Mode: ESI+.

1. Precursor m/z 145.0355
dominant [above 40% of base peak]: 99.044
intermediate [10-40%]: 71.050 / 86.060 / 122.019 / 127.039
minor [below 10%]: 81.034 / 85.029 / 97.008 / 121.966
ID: By mass alone: 85.029 C4H5O2+. No formula scored well. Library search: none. Retention 1.0 min.

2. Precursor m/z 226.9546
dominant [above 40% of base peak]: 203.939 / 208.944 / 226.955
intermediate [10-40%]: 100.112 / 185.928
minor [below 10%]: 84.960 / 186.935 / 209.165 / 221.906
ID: Likely inorganic or metal-containing ion. (p = 0.80). Retention 1.1 min.

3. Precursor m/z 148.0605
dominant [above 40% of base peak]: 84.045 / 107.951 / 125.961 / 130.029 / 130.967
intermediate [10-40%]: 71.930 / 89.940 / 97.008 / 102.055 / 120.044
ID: [M+H]+ of C5H9NO4; best candidate, uncertain: glutamic acid, NC(CCC(=O)O)C(=O)O. Much of the strong signal is not assigned to this ion. Retention 1.2 min.

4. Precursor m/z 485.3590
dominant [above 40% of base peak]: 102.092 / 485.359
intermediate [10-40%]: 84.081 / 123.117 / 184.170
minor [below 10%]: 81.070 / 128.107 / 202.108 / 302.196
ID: Tentatively CC1(C)CC(OC(=O)CCC(=O)OC2CC(C)(C)N(CCO)C(C)(C)C2)CC(C)(C)N1CCO or a related isomer (C26H48N2O6, [M+H]+). (p = 0.53). Retention 1.2 min.
Possible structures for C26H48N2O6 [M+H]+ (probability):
- CC1(C)CC(OC(=O)CCC(=O)OC2CC(C)(C)N(CCO)C(C)(C)C2)CC(C)(C)N1CCO: 42%
- CCON1C(C)(C)CC(OC(=O)CCC(=O)OC2CC(C)(C)N(OCC)C(C)(C)C2)CC1(C)C: 4%
- other: 54%
Peak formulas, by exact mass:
- 81.070 = C6H9+
- 84.081 = C5H10N+
- 102.092 = C5H12NO+
- 123.117 = C9H15+
- 128.107 = C7H14NO+
- 184.170 = C11H22NO+
- 302.196 = C15H28NO5+
- 485.359 = C26H49N2O6+ (precursor)

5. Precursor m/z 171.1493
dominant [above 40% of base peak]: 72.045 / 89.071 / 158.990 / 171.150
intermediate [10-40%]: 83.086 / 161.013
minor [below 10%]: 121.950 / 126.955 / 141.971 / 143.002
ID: Likely formula C9H18N2O ([M+H]+, ion C9H19N2O+). (p = 0.90). Retention 1.4 min.
Possible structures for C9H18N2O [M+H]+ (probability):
- 3-Cyclohexyl-1,1-dimethylurea, CN(C)C(=O)NC1CCCCC1: 25%
- other: 75%
Peak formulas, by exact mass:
- 72.045 = C3H6NO+ loss of C6H13N
- 83.086 = C6H11+ loss of C3H8N2O
- 89.071 = C3H9N2O+ loss of C6H10
- 171.150 = C9H19N2O+ (precursor)

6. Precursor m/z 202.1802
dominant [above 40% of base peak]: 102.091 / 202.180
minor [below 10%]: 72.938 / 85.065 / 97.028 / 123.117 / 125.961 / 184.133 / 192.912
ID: Likely formula C11H23NO2 ([M+H]+, ion C11H24NO2+). A better scan would help confirm this. (p = 0.75). Retention 1.6 min.
Possible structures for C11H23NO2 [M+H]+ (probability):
- 4-Hydroxy-1-(2-hydroxyethyl)-2,2,6,6-tetramethylpiperidine, CC1(C)CC(O)CC(C)(C)N1CCO: 31%
- other: 69%
Peak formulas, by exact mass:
- 85.065 = C5H9O+
- 102.091 = C5H12NO+
- 123.117 = C9H15+ loss of C2H9NO2
- 202.180 = C11H24NO2+ (precursor)

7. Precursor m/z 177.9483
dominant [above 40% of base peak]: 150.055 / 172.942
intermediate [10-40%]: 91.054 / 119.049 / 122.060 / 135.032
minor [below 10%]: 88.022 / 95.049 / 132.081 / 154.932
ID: No formula scored well. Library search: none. Retention 1.7 min.

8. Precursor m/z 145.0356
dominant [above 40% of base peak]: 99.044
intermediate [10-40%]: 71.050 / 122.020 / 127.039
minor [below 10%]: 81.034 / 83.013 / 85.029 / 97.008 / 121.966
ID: By mass alone: 85.029 C4H5O2+, 71.050 C4H7O+. No formula scored well. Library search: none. Retention 2.0 min.

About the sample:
Mass spectrometer: Q Exactive
Study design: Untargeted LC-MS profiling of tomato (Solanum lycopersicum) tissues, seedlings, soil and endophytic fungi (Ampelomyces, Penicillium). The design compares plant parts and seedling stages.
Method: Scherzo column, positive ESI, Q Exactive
Run type: blank
Title: Tomato Endophyte Positive Mode
Repository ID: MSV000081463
